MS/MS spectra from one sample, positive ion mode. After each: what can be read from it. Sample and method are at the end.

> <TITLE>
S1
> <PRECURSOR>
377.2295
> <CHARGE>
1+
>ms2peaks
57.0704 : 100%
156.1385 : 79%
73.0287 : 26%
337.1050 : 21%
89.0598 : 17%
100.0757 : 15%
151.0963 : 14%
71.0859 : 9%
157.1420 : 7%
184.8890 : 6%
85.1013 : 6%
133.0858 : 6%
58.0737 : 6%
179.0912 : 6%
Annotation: Small ions: 156.1385 C9H18NO+, 100.0757 C5H10NO+, 89.0598 C4H9O2+, 85.1013 C6H13+, 73.0287 C3H5O2+, 71.0859 C5H11+, 57.0704 C4H9+. Commonly read as 89.0598 (polyethylene glycol unit), though other structures fit. tR 308 s.

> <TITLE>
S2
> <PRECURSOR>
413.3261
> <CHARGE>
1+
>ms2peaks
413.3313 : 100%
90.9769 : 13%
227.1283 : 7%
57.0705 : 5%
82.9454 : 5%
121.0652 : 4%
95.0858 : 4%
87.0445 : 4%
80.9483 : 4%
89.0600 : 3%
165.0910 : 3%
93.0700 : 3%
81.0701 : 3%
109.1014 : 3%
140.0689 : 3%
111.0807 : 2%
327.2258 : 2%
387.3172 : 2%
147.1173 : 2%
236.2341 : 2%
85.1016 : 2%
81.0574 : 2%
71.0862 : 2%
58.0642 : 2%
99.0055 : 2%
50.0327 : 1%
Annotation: Small ions: 147.1173 C11H15+, 121.0652 C8H9O+, 111.0807 C7H11O+, 109.1014 C8H13+, 95.0858 C7H11+, 93.0700 C7H9+, 89.0600 C4H9O2+, 87.0445 C4H7O2+, 85.1016 C6H13+, 81.0701 C6H9+, 71.0862 C5H11+, 57.0705 C4H9+. Commonly read as 89.0600 (polyethylene glycol unit), though other structures fit. tR 297 s.

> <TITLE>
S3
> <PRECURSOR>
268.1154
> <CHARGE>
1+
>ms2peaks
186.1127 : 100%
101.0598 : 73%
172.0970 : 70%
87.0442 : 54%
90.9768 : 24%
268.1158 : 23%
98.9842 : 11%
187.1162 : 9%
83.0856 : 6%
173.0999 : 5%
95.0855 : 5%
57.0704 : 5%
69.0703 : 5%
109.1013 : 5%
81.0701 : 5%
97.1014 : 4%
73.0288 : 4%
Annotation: Small ions: 172.0970 C8H14NO3+, 101.0598 C5H9O2+, 95.0855 C7H11+, 87.0442 C4H7O2+, 83.0856 C6H11+, 69.0703 C5H9+, 57.0704 C4H9+. tR 305 s.

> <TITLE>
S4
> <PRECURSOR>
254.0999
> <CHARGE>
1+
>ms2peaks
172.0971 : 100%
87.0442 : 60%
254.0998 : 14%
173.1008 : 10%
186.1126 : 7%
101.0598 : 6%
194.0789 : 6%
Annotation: Tentatively 2-[acetyl(2-acetyloxyethyl)amino]ethyl acetate, CC(=O)OCCN(CCOC(C)=O)C(C)=O (C10H17NO5, [M+Na]+). Likely class: Carboxylic acids and derivatives. tR 310 s.
Ranked candidates for C10H17NO5 [M+Na]+: 2-[acetyl(2-acetyloxyethyl)amino]ethyl acetate, CC(=O)OCCN(CCOC(C)=O)C(C)=O, p=65%; other, p=35%
Fragment ions: 87.0442 C4H7O2+; 101.0598 C5H9O2+; 172.0971 C8H14NO3+; 186.1126 C9H16NO3+; 194.0789 C8H13NNaO3+; 254.0998 C10H17NNaO5+ precursor

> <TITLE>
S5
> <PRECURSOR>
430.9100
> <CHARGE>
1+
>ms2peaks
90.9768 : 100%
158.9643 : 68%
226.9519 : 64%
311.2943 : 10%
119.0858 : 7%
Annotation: Likely inorganic or metal-containing ion. tR 298 s.

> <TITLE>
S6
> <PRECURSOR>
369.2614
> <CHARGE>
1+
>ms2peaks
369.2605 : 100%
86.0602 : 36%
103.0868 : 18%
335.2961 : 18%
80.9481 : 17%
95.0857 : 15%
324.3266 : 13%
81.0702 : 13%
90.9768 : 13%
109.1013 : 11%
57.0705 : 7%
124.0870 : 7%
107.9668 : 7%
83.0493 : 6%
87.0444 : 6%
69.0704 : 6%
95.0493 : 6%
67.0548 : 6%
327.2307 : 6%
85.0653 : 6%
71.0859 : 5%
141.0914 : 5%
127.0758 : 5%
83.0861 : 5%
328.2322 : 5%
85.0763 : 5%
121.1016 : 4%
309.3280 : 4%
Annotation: Composition C19H38NaO5+; not identified further. Another ion of the same compound would help confirm this. tR 301 s.

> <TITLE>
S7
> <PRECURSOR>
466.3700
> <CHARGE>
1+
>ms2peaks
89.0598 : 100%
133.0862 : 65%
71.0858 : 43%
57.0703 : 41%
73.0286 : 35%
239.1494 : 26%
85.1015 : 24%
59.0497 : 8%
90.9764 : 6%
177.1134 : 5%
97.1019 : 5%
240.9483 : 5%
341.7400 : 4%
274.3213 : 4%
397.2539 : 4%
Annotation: Small ions: 133.0862 C6H13O3+, 89.0598 C4H9O2+, 85.1015 C6H13+, 73.0286 C3H5O2+, 71.0858 C5H11+, 59.0497 C3H7O+, 57.0703 C4H9+. Commonly read as 133.0862 (polyethylene glycol unit), 89.0598 (polyethylene glycol unit), though other structures fit. tR 309 s.

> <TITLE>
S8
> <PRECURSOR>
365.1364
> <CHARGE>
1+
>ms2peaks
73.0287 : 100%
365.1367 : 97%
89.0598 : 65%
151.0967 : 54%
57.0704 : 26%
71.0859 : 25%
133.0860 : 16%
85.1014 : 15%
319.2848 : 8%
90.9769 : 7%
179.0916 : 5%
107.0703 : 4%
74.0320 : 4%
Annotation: C20H22NaO5+; most likely C20H22O5 as [M+Na]+. No structure assigned. Another ion of the same compound would help confirm this. tR 299 s.
Fragment ions: 57.0704 C4H9+; 71.0859 C5H11+; 73.0287 C3H5O2+; 85.1014 C6H13+; 107.0703 C4H11O3+; 151.0967 C6H15O4+; 179.0916 C7H15O5+; 365.1367 C20H22NaO5+ precursor

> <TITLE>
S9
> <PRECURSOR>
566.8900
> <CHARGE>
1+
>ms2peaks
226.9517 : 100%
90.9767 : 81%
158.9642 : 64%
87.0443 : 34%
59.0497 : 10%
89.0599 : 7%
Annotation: Likely inorganic or metal-containing ion. tR 307 s.

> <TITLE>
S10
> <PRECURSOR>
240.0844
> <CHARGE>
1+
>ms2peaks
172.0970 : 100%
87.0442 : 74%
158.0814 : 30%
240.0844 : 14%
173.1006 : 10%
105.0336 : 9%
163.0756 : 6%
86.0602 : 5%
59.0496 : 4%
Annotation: Small ions: 172.0970 C8H14NO3+, 158.0814 C7H12NO3+, 87.0442 C4H7O2+. Ranked ion formulas (unconfirmed): C9H15NNaO5+, score 0.10. tR 309 s.

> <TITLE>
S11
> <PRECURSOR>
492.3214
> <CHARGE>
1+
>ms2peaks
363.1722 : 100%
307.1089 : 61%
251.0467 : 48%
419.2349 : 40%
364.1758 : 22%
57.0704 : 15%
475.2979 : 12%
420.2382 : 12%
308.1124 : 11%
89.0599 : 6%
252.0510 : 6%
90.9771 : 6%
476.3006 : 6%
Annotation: Tentatively bis(2,4-ditert-butylphenyl) hydrogen phosphate, CC(C)(C)c1ccc(OP(=O)(O)Oc2ccc(C(C)(C)C)cc2C(C)(C)C)c(C(C)(C)C)c1 (C28H43O4P, [M+NH4]+). Likely class: Organic phosphoric acids and derivatives. tR 308 s.
Ranked candidates for C28H43O4P [M+NH4]+: bis(2,4-ditert-butylphenyl) hydrogen phosphate, CC(C)(C)c1ccc(OP(=O)(O)Oc2ccc(C(C)(C)C)cc2C(C)(C)C)c(C(C)(C)C)c1, p=64%; bis(2,6-ditert-butylphenyl) hydrogen phosphate, CC(C)(C)c1cccc(C(C)(C)C)c1OP(=O)(O)Oc1c(C(C)(C)C)cccc1C(C)(C)C, p=4%; bis(3,5-ditert-butylphenyl) hydrogen phosphate, CC(C)(C)c1cc(OP(=O)(O)Oc2cc(C(C)(C)C)cc(C(C)(C)C)c2)cc(C(C)(C)C)c1, p=3%; other, p=29%
Fragment ions: 57.0704 C4H9+; 251.0467 C12H12O4P+; 307.1089 C16H20O4P+; 363.1722 C20H28O4P+; 419.2349 C24H36O4P+; 475.2979 C28H44O4P+

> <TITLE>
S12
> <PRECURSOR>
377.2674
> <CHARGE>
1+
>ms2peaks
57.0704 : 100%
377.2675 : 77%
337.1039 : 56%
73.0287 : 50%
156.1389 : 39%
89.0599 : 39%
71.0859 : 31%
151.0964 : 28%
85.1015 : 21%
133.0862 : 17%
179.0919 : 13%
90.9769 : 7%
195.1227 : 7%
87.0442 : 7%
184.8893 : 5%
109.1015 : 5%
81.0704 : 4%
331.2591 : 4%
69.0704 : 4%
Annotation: Small ions: 156.1389 C9H18NO+, 133.0862 C6H13O3+, 109.1015 C8H13+, 89.0599 C4H9O2+, 87.0442 C4H7O2+, 85.1015 C6H13+, 73.0287 C3H5O2+, 71.0859 C5H11+, 57.0704 C4H9+. Commonly read as 133.0862 (polyethylene glycol unit), 89.0599 (polyethylene glycol unit), though other structures fit. tR 305 s.

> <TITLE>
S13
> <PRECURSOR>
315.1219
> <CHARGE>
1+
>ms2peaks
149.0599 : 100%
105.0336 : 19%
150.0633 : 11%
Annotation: Likely Diethylene glycol dibenzoate, O=C(OCCOCCOC(=O)c1ccccc1)c1ccccc1 (C18H18O5, [M+H]+). tR 311 s.
Ranked candidates for C18H18O5 [M+H]+: Diethylene glycol dibenzoate, O=C(OCCOCCOC(=O)c1ccccc1)c1ccccc1, p=84%; other, p=16%
Fragment ions: 105.0336 C7H5O+ benzoyl; 149.0599 C9H9O2+ (*CCOC(=O)c1ccccc1)

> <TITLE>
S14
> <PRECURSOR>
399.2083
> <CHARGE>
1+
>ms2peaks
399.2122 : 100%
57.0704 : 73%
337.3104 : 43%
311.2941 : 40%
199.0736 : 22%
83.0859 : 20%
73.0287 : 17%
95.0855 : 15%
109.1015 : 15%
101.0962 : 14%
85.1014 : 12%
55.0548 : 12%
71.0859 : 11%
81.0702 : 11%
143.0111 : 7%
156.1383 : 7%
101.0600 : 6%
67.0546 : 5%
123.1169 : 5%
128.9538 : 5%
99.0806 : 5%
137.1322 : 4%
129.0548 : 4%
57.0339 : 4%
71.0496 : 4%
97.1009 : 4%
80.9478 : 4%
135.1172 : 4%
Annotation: Small ions: 137.1322 C10H17+, 129.0548 C6H9O3+, 123.1169 C9H15+, 109.1015 C8H13+, 101.0962 C6H13O+, 101.0600 C5H9O2+, 99.0806 C6H11O+, 97.1009 C7H13+, 95.0855 C7H11+, 85.1014 C6H13+, 83.0859 C6H11+, 81.0702 C6H9+, 73.0287 C3H5O2+, 71.0859 C5H11+, 71.0496 C4H7O+, 67.0546 C5H7+, 57.0704 C4H9+, 57.0339 C3H5O+, 55.0548 C4H7+. tR 308 s.

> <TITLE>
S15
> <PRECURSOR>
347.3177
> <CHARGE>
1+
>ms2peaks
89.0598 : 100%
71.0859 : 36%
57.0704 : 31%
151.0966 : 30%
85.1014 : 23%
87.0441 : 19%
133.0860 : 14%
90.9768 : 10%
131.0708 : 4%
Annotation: [M+H]+ of C20H42O4; a weak lead is 2-[2-(2-tetradecoxyethoxy)ethoxy]ethanol, CCCCCCCCCCCCCCOCCOCCOCCO or something close to it. Likely class: Organooxygen compounds. tR 304 s.
Ranked candidates for C20H42O4 [M+H]+: 2-[2-(2-tetradecoxyethoxy)ethoxy]ethanol, CCCCCCCCCCCCCCOCCOCCOCCO, p=70%; other, p=30%
Fragment ions: 57.0704 C4H9+; 71.0859 C5H11+; 85.1014 C6H13+; 87.0441 C4H7O2+; 131.0708 C6H11O3+; 151.0966 C6H15O4+

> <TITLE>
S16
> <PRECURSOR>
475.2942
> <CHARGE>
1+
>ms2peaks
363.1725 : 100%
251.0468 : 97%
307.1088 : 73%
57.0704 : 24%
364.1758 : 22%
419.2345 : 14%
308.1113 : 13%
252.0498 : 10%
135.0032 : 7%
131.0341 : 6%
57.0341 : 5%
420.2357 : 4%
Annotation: C28H44O4P+; most likely C28H43O4P as [M+H]+. No structure assigned. Likely class: Organic phosphoric acids and derivatives. tR 307 s.
Ranked candidates for C28H43O4P [M+H]+: bis(2,4-ditert-butylphenyl) hydrogen phosphate, CC(C)(C)c1ccc(OP(=O)(O)Oc2ccc(C(C)(C)C)cc2C(C)(C)C)c(C(C)(C)C)c1, p=30%; bis(2,6-ditert-butylphenyl) hydrogen phosphate, CC(C)(C)c1cccc(C(C)(C)C)c1OP(=O)(O)Oc1c(C(C)(C)C)cccc1C(C)(C)C, p=7%; CC(C)(C)CC(C)(C)c1ccc(OP(=O)(O)Oc2ccc(C(C)(C)CC(C)(C)C)cc2)cc1, p=4%; bis(3,5-ditert-butylphenyl) hydrogen phosphate, CC(C)(C)c1cc(OP(=O)(O)Oc2cc(C(C)(C)C)cc(C(C)(C)C)c2)cc(C(C)(C)C)c1, p=3%; other, p=56%
Fragment ions: 57.0341 C3H5O+; 57.0704 C4H9+; 251.0468 C12H12O4P+; 307.1088 C16H20O4P+; 363.1725 C20H28O4P+; 419.2345 C24H36O4P+

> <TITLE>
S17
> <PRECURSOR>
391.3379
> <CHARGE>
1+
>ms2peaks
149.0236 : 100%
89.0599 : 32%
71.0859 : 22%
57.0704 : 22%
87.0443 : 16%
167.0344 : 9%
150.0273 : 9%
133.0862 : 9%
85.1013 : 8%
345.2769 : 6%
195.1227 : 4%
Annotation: Small ions: 133.0862 C6H13O3+, 89.0599 C4H9O2+, 87.0443 C4H7O2+, 85.1013 C6H13+, 71.0859 C5H11+, 57.0704 C4H9+. Commonly read as 89.0599 (polyethylene glycol unit), though other structures fit. tR 305 s.

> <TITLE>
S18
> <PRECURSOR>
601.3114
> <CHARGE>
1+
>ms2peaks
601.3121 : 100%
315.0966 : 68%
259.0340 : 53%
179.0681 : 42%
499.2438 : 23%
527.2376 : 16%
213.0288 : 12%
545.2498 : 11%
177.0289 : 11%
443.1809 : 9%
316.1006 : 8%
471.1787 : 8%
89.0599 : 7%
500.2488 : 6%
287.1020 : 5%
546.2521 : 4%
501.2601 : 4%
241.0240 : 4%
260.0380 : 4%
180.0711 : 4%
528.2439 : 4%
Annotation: C28H51NaO10P+; most likely C28H51O10P as [M+Na]+. No structure assigned. tR 303 s.
Fragment ions: 89.0599 C4H9O2+; 177.0289 C4H11NaO4P+; 179.0681 C8H12NaO3+; 213.0288 C7H11NaO4P+; 241.0240 C8H11NaO5P+; 259.0340 C8H13NaO6P+; 287.1020 C11H21NaO5P+; 315.0966 C12H21NaO6P+; 443.1809 C19H33NaO8P+; 527.2376 C24H41NaO9P+; 545.2498 C24H43NaO10P+; 601.3121 C28H51NaO10P+ precursor

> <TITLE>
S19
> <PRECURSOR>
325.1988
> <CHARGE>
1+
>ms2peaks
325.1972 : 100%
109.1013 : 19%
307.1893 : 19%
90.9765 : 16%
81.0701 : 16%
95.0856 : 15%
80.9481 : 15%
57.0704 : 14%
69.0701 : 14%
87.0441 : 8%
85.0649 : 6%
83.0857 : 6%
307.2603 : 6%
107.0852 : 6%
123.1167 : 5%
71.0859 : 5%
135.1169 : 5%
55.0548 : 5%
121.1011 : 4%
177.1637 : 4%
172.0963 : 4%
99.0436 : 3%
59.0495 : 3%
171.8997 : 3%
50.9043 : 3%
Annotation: Mass differences fit H2O to 307.1893. Small ions: 135.1169 C10H15+, 123.1167 C9H15+, 121.1011 C9H13+, 109.1013 C8H13+, 107.0852 C8H11+, 95.0856 C7H11+, 87.0441 C4H7O2+, 85.0649 C5H9O+, 83.0857 C6H11+, 81.0701 C6H9+, 71.0859 C5H11+, 69.0701 C5H9+, 59.0495 C3H7O+, 57.0704 C4H9+, 55.0548 C4H7+. tR 307 s.

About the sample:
Sample origin: Homo sapiens
MS platform: Q Exactive
Sample metadata: time: day 14; material: oral cavity swab; extract: ethanol-water (9:1); method: C18 reverse phase, positive ESI, Q Exactive
MassIVE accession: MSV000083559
